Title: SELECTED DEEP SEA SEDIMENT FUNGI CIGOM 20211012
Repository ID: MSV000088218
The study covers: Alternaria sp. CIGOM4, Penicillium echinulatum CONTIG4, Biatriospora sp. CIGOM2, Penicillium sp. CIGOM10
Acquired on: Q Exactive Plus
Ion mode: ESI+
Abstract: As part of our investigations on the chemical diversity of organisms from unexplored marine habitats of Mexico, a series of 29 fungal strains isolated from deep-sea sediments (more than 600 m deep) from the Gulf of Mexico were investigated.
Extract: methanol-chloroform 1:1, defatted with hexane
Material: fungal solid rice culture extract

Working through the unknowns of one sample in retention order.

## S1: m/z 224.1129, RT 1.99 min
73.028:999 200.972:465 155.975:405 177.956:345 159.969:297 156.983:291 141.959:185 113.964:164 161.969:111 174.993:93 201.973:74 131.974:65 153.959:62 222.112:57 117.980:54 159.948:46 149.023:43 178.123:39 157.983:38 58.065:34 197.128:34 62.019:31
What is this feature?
C8H18NO6+; most likely C8H14O6 as [M+NH4]+. No structure assigned. Some main peaks are unassigned, so the spectrum may be mixed.

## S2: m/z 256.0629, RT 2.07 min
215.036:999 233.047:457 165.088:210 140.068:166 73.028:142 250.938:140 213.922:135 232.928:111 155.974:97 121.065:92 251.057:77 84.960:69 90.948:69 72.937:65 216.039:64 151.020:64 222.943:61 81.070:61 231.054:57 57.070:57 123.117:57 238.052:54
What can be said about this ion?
Small ions: 121.065 C8H9O+, 81.070 C6H9+, 73.028 C3H5O2+, 57.070 C4H9+.

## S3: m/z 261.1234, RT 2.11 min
120.081:999[C8H10N+] 215.118:722[C13H15N2O+] 261.123:537[C14H17N2O3+ (precursor)] 237.908:424 243.113:281[C14H15N2O2+] 187.123:255[C12H15N2+] 86.060:209[C4H8NO+] 255.919:171 141.016:151 114.055:139[C5H8NO2+] 70.065:113[C4H8N+] 155.975:104 73.029:103[C3H5O2+] 216.121:89 121.084:82 84.960:64 231.113:59[C13H15N2O2+] 243.065:58 233.127:53 244.116:52 188.107:46[C12H14NO+] 91.054:43[C7H7+]
What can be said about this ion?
[M+H]+ of C14H16N2O3; probably cyclo(-L-Phe-D-6-Hyp), O=C1C(Cc2ccccc2)N=C(O)C2(O)CCCN12 or a near isomer. Likely class: Carboxylic acids and derivatives. (p = 0.71).
Possible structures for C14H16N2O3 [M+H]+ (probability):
cyclo(-L-Phe-D-6-Hyp), O=C1C(Cc2ccccc2)N=C(O)C2(O)CCCN12: 19%
cyclo(Phe-4-Hyp), O=C1C(Cc2ccccc2)N=C(O)C2CC(O)CN12: 4%
3S-hydroxylcyclo(S-Pro-S-Phe), O=C1NC(Cc2ccccc2)C(=O)N2C(O)CCC12: 3%
none of these: 74%

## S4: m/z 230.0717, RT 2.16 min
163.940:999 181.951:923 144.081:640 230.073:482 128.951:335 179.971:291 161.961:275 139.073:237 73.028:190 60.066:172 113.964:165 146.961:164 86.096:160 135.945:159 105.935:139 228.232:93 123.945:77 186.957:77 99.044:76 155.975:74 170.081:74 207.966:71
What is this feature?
Small ions: 170.081 C8H12NO3+, 144.081 C10H10N+.

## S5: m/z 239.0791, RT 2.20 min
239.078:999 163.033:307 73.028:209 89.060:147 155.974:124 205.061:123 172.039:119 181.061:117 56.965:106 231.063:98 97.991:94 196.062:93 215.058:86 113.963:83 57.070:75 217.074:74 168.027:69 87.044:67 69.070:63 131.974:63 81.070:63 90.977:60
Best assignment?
Composition C12H12N2NaO2+; not identified further. This ion alone may not settle the call.

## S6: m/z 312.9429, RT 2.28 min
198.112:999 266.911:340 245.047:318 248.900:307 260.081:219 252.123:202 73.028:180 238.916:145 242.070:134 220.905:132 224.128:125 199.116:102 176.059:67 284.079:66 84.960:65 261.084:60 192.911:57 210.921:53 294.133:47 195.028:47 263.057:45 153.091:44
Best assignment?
Likely inorganic or metal-containing ion. A better scan would help confirm this. (p = 0.78)

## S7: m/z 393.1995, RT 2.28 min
208.094:999[C9H15NNaO3+] 124.073:440[C5H11NNaO+] 107.010:171[C4H4NaO2+] 209.098:99 125.021:56[C4H6NaO3+] 125.077:21 149.024:21 106.027:16
Identity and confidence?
Best ion formula, uncertain: C18H30N2NaO6+. (p = 0.88)

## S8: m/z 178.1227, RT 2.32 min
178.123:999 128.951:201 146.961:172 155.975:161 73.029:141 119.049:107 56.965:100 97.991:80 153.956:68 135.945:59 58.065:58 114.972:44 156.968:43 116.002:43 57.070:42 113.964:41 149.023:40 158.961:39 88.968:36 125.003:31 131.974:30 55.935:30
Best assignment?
Composition C11H16NO+; not identified further.

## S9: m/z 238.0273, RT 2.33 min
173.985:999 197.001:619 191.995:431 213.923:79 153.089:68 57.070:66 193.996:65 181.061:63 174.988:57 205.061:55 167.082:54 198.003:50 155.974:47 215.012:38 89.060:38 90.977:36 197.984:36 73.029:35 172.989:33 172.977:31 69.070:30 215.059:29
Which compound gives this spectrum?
No annotation.

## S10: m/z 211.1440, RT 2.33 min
211.144:999[C11H19N2O2+ (precursor)] 86.096:288[C5H12N+] 70.065:267[C4H8N+] 124.073:216 125.077:172 107.010:137 165.091:116[C10H13O2+] 98.060:101[C5H8NO+] 108.014:95 209.098:90 183.149:88[C10H19N2O+] 151.112:70[C10H15O+] 181.134:64[C10H17N2O+] 153.139:60[C9H17N2+] 86.060:55[C4H8NO+] 57.070:52[C4H9+] 170.985:50 69.070:47[C5H9+] 193.122:47 99.044:46[C5H7O2+] 168.102:41[C9H14NO2+] 113.964:41
Which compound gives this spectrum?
Best ion formula, uncertain: C11H19N2O2+. Likely class: Carboxylic acids and derivatives. (p = 0.83)

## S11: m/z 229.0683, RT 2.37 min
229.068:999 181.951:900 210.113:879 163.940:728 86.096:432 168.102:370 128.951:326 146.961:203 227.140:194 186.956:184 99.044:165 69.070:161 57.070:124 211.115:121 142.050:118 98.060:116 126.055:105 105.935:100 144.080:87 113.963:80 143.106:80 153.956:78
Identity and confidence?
Small ions: 126.055 C6H8NO2+, 99.044 C5H7O2+, 98.060 C5H8NO+, 69.070 C5H9+, 57.070 C4H9+.

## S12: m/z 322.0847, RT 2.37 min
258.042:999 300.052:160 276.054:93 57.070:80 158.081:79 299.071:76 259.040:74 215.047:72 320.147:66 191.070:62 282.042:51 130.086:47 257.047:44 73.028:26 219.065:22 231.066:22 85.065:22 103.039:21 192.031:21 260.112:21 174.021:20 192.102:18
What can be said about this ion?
Small ions: 158.081 C7H12NO3+, 57.070 C4H9+.

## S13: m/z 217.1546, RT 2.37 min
170.118:999[C9H16NO2+] 176.972:899 128.107:704[C7H14NO+] 194.982:580 102.055:566[C4H8NO2+] 86.096:440[C5H12N+] 100.039:434[C4H6NO2+] 57.070:429[C4H9+] 175.087:280 151.938:265 149.012:232 177.966:195 177.006:191 215.126:183 146.962:162 72.045:157[C3H6NO+] 128.951:157 102.091:151[C5H12NO+] 69.070:149[C5H9+] 73.029:141[C3H5O2+] 85.065:141[C5H9O+] 139.075:135[C8H11O2+]
Which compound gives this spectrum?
Best ion formula, uncertain: C10H21N2O3+. Likely class: Carboxylic acids and derivatives. (p = 0.58)

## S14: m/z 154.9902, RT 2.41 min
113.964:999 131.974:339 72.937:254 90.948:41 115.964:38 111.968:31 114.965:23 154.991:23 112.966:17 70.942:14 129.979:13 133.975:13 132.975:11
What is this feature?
Likely inorganic or metal-containing ion. (p = 0.80)

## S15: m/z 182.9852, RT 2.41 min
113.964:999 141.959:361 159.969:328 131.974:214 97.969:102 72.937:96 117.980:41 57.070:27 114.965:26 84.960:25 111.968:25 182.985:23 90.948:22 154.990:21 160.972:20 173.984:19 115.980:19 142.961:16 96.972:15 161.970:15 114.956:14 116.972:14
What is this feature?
Likely inorganic or metal-containing ion. (p = 0.80)
